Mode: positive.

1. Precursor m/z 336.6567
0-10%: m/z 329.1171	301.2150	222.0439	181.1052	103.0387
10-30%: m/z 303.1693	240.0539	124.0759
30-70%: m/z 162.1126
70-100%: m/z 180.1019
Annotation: Fragments with one fitting formula: 124.0759 C7H10NO+, 103.0387 C4H7O3+. Elutes at 302 s.

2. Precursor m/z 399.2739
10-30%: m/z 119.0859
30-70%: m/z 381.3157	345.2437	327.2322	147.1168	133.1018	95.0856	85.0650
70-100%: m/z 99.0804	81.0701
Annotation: Neutral losses: 3 H2O to 345.2437. Fragments with one fitting formula: 147.1168 C11H15+, 133.1018 C10H13+, 119.0859 C9H11+, 95.0856 C7H11+, 85.0650 C5H9O+, 81.0701 C6H9+. Elutes at 299 s.

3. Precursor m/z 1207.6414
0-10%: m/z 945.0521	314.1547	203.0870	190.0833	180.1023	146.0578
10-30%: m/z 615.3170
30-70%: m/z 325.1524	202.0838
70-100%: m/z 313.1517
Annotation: Tentative composition C66H88N8NaO12+. Elutes at 301 s.
Candidates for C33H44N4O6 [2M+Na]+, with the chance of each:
  Urobilinogen, CCC1=C(C)C(Cc2[nH]c(Cc3[nH]c(CC4NC(=O)C(C)=C4CC)c(C)c3CCC(=O)O)c(CCC(=O)O)c2C)NC1=O: 0.30
  not listed: 0.70
Peak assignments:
  146.0578 C7H9NNaO+

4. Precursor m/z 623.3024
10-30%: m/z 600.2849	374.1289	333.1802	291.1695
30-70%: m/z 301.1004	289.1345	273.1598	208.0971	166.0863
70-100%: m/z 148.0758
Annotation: Unknown. Elutes at 275 s.

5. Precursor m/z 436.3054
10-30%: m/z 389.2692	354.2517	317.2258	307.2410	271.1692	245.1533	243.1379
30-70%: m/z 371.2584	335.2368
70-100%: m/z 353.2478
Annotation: Unassigned. Elutes at 276 s.

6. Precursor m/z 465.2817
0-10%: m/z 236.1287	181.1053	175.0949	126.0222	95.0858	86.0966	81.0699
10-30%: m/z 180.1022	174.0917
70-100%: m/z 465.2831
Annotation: Fragments with one fitting formula: 95.0858 C7H11+, 86.0966 C5H12N+, 81.0699 C6H9+. Often a marker: 86.0966 (leucine or isoleucine immonium); isomers are possible. Elutes at 278 s.

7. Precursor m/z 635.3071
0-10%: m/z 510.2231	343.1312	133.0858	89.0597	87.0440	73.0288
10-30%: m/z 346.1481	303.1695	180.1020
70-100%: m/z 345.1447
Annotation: Ion C34H43N4O8+, likely [M+H]+ of C34H42N4O8; structure open. Elutes at 290 s.
Peak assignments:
  345.1447 C18H21N2O5+
  303.1695 C17H23N2O3+
  180.1020 C10H14NO2+

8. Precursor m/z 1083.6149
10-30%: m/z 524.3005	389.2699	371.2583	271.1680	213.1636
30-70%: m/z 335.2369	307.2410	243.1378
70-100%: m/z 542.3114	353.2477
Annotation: Ion C62H87N2O14+, likely [2M+H]+ of C31H43NO7; structure open. Another ion of the same compound would help confirm this. Elutes at 294 s.
Peak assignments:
  389.2699 C24H37O4+
  371.2583 C24H35O3+
  353.2477 C24H33O2+
  335.2369 C24H31O+
  307.2410 C23H31+
  271.1680 C18H23O2+
  243.1378 C16H19O2+
  213.1636 C16H21+

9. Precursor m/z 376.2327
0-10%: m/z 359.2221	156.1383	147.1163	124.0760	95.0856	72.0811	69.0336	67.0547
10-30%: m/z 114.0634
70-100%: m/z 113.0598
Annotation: Tentative composition C18H34NO7+. Elutes at 288 s.
Peak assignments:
  113.0598 C6H9O2+
  95.0856 C7H11+

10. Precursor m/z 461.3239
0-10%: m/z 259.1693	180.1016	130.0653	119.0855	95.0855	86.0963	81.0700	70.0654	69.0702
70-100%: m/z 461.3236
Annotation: Fragments with one fitting formula: 130.0653 C9H8N+, 119.0855 C9H11+, 95.0855 C7H11+, 86.0963 C5H12N+, 81.0700 C6H9+, 70.0654 C4H8N+, 69.0702 C5H9+. Often a marker: 130.0653 (indole methylene), 86.0963 (leucine or isoleucine immonium), 70.0654 (proline immonium); isomers are possible. Elutes at 280 s.

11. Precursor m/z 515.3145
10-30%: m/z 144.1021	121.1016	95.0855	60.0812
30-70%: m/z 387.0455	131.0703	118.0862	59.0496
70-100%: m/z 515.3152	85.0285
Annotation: Fragments with one fitting formula: 144.1021 C7H14NO2+, 131.0703 C6H11O3+, 121.1016 C9H13+, 118.0862 C5H12NO2+, 95.0855 C7H11+, 85.0285 C4H5O2+, 60.0812 C3H10N+, 59.0496 C3H7O+. Often a marker: 85.0285 (the acylcarnitine marker); isomers are possible. Elutes at 275 s.

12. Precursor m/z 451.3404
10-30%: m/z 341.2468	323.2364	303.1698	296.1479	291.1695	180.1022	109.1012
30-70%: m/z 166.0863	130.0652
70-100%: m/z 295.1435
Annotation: Tentative composition C27H47O5+. Another ion of the same compound would help confirm this. Much of the strong signal is not assigned to this ion. Elutes at 285 s.

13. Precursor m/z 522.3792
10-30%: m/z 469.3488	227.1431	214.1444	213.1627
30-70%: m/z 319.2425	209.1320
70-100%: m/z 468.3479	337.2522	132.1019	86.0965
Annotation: Likely Leucocholic acid, CC(C)CC(NC(=O)CCC(C)C1CCC2C3C(O)CC4CC(O)CCC4(C)C3CC(O)C12C)C(=O)O or a close isomer (C30H51NO6, [M+H]+). Likely class: Steroids and steroid derivatives. Elutes at 313 s.
Peak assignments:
  468.3479 C30H46NO3+ loss of 3 H2O
  227.1431 C16H19O+
  214.1444 C11H20NO3+
  209.1320 C16H17+
  132.1019 C6H14NO2+
  86.0965 C5H12N+

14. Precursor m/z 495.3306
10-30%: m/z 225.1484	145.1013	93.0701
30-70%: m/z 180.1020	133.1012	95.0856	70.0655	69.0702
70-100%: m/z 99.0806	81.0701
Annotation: Fragments with one fitting formula: 145.1013 C11H13+, 133.1012 C10H13+, 99.0806 C6H11O+, 95.0856 C7H11+, 93.0701 C7H9+, 81.0701 C6H9+, 70.0655 C4H8N+, 69.0702 C5H9+. Often a marker: 70.0655 (proline immonium); isomers are possible. Elutes at 282 s.

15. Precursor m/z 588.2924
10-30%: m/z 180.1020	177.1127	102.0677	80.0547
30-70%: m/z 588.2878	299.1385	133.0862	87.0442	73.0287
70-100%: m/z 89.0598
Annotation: Fragments with one fitting formula: 133.0862 C6H13O3+, 89.0598 C4H9O2+, 87.0442 C4H7O2+, 73.0287 C3H5O2+. Often a marker: 133.0862 (polyethylene glycol unit), 89.0598 (polyethylene glycol unit); isomers are possible. Elutes at 291 s.

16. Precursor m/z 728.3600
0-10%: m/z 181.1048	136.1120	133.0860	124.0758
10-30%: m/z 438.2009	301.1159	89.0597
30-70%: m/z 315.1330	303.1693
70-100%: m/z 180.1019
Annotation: Fragments with one fitting formula: 136.1120 C9H14N+, 133.0860 C6H13O3+, 124.0758 C7H10NO+, 89.0597 C4H9O2+. Often a marker: 89.0597 (polyethylene glycol unit); isomers are possible. Elutes at 304 s.

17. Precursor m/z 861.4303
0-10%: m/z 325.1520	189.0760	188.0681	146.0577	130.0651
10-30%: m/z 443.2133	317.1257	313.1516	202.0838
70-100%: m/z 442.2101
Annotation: Tentative composition C50H58N6NaO6+. Elutes at 288 s.
Peak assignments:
  202.0838 C10H13NNaO2+
  189.0760 C8H13O5+
  188.0681 C9H11NNaO2+

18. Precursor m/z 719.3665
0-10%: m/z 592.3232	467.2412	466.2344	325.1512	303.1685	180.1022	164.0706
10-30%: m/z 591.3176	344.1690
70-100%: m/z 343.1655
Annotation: Candidate ion formulas, none certain: C42H52N2NaO7+ (score 0.09, explains 100%). Elutes at 273 s.

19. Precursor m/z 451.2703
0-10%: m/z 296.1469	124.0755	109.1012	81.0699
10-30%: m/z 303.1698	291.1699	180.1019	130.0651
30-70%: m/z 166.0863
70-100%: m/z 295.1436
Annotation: Tentative composition C26H35N4O3+. Elutes at 288 s.
Peak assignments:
  303.1698 C17H23N2O3+ loss of C9H12N2
  295.1436 C18H19N2O2+ loss of C8H16N2O
  291.1699 C16H23N2O3+ loss of C10H12N2
  180.1019 C10H14NO2+
  166.0863 C9H12NO2+
  130.0651 C9H8N+

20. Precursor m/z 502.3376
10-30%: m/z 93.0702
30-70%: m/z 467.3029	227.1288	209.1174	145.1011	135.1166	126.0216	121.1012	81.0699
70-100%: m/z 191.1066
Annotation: Ion C26H48NO8+, likely [M+NH4]+ of C26H44O8; structure open. Elutes at 309 s.
Candidates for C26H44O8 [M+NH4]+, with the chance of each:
  Pseudomonic acid C, CC(=CC(=O)OCCCCCCCCC(=O)O)CC1OCC(CC=CC(C)C(C)O)C(O)C1O: 0.20
  CC(=CC(=O)CCCCCCCCC(=O)O)CC1OCC(CC2OC2C(C)C(C)O)C(O)C1O: 0.09
  not listed: 0.71
Peak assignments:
  467.3029 C26H43O7+ loss of H2O + NH3
  227.1288 C12H19O4+
  209.1174 C12H17O3+
  191.1066 C12H15O2+
  145.1011 C11H13+
  135.1166 C10H15+
  121.1012 C9H13+
  93.0702 C7H9+
  81.0699 C6H9+

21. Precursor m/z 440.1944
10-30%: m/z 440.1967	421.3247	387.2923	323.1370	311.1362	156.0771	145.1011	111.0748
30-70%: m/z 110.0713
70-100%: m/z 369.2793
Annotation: Tentative composition C25H27N3NaO3+. Another ion of the same compound would help confirm this. Elutes at 313 s.

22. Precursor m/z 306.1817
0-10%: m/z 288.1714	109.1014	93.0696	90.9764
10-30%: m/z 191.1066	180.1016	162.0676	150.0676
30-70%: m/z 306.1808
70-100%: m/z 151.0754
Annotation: Fragments with one fitting formula: 109.1014 C8H13+, 93.0696 C7H9+. Candidate ion formulas, none certain: C16H24N3O3+ (score 0.30, explains 79%). Elutes at 313 s.

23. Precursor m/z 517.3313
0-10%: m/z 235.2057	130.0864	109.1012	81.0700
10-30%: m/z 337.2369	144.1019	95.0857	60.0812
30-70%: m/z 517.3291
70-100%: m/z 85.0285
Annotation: Fragments with one fitting formula: 130.0864 C6H12NO2+, 109.1012 C8H13+, 95.0857 C7H11+, 85.0285 C4H5O2+, 81.0700 C6H9+, 60.0812 C3H10N+. Often a marker: 85.0285 (the acylcarnitine marker); isomers are possible. Candidate ion formulas, none certain: C26H49N2O6S+ (score 0.31, explains 97%). Elutes at 290 s.

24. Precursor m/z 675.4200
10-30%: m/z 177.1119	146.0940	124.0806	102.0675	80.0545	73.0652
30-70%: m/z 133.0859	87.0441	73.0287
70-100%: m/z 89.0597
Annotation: Fragments with one fitting formula: 133.0859 C6H13O3+, 89.0597 C4H9O2+, 87.0441 C4H7O2+, 73.0652 C4H9O+, 73.0287 C3H5O2+. Often a marker: 133.0859 (polyethylene glycol unit), 89.0597 (polyethylene glycol unit); isomers are possible. Elutes at 293 s.

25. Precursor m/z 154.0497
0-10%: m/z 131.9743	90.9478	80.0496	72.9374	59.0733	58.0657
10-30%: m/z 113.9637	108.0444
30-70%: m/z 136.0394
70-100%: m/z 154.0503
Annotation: Tentatively 5-Aminosalicylic acid, Nc1ccc(O)c(C(=O)O)c1 or a related isomer (C7H7NO3, [M+H]+). Likely class: Benzene and substituted derivatives. Elutes at 298 s.
Candidates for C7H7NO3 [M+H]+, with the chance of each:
  5-Aminosalicylic acid, Nc1ccc(O)c(C(=O)O)c1: 0.31
  2-Amino-5-hydroxybenzoic acid, Nc1ccc(O)cc1C(=O)O: 0.05
  not listed: 0.64
Peak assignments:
  154.0503 C7H8NO3+ precursor
  136.0394 C7H6NO2+ loss of H2O
  108.0444 C6H6NO+ loss of CH2O2
  80.0496 C5H6N+ loss of C2H2O3

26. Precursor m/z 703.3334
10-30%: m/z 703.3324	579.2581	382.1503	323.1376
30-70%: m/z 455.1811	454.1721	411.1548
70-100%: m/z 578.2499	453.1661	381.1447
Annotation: No annotation. Elutes at 275 s.

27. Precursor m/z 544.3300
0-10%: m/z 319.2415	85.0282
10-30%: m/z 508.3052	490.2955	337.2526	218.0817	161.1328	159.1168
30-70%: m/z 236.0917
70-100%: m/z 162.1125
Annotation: Ion C31H46NO7+, likely [M+H]+ of C31H45NO7; structure open. Likely class: Steroids and steroid derivatives. Elutes at 305 s.
Candidates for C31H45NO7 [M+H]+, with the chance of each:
  CC(CCC(=O)Nc1ccc(O)c(C(=O)O)c1)C1CCC2C3C(O)CC4CC(O)CCC4(C)C3CC(O)C12C (in silico): 0.17
  not listed: 0.83
Peak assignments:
  508.3052 C31H42NO5+ loss of 2 H2O
  490.2955 C31H40NO4+ loss of 3 H2O
  337.2526 C24H33O+
  319.2415 C24H31+
  236.0917 C12H14NO4+
  218.0817 C12H12NO3+
  162.1125 C7H16NO3+
  161.1328 C12H17+
  159.1168 C12H15+
  85.0282 C4H5O2+

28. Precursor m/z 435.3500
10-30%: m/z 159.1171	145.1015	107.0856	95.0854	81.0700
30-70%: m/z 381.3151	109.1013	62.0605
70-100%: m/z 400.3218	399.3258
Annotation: Fragments with one fitting formula: 159.1171 C12H15+, 145.1015 C11H13+, 109.1013 C8H13+, 107.0856 C8H11+, 95.0854 C7H11+, 81.0700 C6H9+, 62.0605 C2H8NO+. Elutes at 303 s.

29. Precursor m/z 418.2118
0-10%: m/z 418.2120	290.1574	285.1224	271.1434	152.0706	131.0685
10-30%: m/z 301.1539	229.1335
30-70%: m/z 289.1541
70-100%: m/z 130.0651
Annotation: Ion C25H28N3O3+, likely [M+H]+ of C25H27N3O3; structure open. Elutes at 311 s.
Peak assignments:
  418.2120 C25H28N3O3+ precursor
  301.1539 C17H21N2O3+ loss of C8H7N
  289.1541 C16H21N2O3+ loss of C9H7N
  229.1335 C14H17N2O+ loss of C11H11NO2
  130.0651 C9H8N+

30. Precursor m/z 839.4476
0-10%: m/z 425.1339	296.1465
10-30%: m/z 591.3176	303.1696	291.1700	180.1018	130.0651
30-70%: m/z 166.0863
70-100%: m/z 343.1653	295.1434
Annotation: Tentative composition C50H59N6O6+. Another ion of the same compound would help confirm this. Elutes at 289 s.
Peak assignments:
  591.3176 C33H43N4O6+
  303.1696 C17H23N2O3+
  295.1434 C18H19N2O2+
  291.1700 C16H23N2O3+
  180.1018 C10H14NO2+
  166.0863 C9H12NO2+
  130.0651 C9H8N+

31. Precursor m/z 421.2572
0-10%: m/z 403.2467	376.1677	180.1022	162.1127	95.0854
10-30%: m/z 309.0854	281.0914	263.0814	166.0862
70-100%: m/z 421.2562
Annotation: Neutral losses: H2O to 403.2467. Fragments with one fitting formula: 162.1127 C7H16NO3+, 95.0854 C7H11+. Elutes at 309 s.

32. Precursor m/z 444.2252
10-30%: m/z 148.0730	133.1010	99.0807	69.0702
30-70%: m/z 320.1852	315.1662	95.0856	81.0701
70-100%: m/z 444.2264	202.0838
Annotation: Tentative composition C25H31N3NaO3+. A better scan would help confirm this. Elutes at 293 s.
Peak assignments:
  444.2264 C25H31N3NaO3+ precursor
  320.1852 C19H25N2NaO+•
  202.0838 C10H13NNaO2+
  148.0730 C7H11NNaO+
  133.1010 C10H13+
  99.0807 C6H11O+
  95.0856 C7H11+
  81.0701 C6H9+
  69.0702 C5H9+

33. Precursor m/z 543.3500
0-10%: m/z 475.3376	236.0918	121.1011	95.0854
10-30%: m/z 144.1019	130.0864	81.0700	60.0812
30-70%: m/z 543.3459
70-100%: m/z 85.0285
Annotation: Fragments with one fitting formula: 130.0864 C6H12NO2+, 121.1011 C9H13+, 95.0854 C7H11+, 85.0285 C4H5O2+, 81.0700 C6H9+, 60.0812 C3H10N+. Often a marker: 85.0285 (the acylcarnitine marker); isomers are possible. Elutes at 301 s.

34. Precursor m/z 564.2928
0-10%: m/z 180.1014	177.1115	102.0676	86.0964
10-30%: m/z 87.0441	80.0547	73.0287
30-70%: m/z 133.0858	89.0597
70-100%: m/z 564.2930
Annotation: Ion C31H43NNaO7+, likely [M+Na]+ of C31H43NO7; structure open. Likely class: Steroids and steroid derivatives. Another ion of the same compound would help confirm this. Elutes at 281 s.
Peak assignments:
  564.2930 C31H43NNaO7+ precursor
  180.1014 C10H14NO2+
  87.0441 C4H7O2+
  86.0964 C5H12N+
  73.0287 C3H5O2+

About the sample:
Species: Homo sapiens
Acquired on: Q Exactive
Preparation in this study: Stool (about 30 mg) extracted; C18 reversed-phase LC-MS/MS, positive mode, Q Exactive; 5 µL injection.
Material: feces
Clinical group: inflammatory bowel disease
Method: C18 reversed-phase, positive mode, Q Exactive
Data set: SEED - Hyperbaric
